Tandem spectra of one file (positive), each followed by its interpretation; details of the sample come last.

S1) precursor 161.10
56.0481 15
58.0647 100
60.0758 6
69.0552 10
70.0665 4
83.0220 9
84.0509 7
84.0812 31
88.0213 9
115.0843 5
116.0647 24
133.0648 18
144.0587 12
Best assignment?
Likely inorganic or metal-containing ion. A better scan would help confirm this. Confidence 0.78. It comes off at 87 s.

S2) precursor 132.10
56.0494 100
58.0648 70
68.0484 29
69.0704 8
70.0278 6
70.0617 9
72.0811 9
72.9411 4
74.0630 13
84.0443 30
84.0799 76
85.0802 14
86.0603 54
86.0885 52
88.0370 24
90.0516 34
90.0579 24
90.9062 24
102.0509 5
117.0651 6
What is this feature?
Fragments with one fitting formula: 86.0603 C4H8NO+, 58.0648 C3H8N+, 56.0494 C3H6N+. It comes off at 87 s.

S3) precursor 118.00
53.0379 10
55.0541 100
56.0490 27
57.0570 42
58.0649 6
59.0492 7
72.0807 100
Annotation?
Likely inorganic or metal-containing ion. A better scan would help confirm this. Confidence 0.78. It comes off at 87 s.

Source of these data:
Organism: Mus musculus
MS platform: ABI Sciex 5600 TripleTOF
Study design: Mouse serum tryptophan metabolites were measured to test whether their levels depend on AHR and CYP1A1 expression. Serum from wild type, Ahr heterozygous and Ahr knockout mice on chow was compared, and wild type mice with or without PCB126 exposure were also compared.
Treatment: none (chow diet)
Material: serum
Genotype: Ahr heterozygous (Ahr+/-)
This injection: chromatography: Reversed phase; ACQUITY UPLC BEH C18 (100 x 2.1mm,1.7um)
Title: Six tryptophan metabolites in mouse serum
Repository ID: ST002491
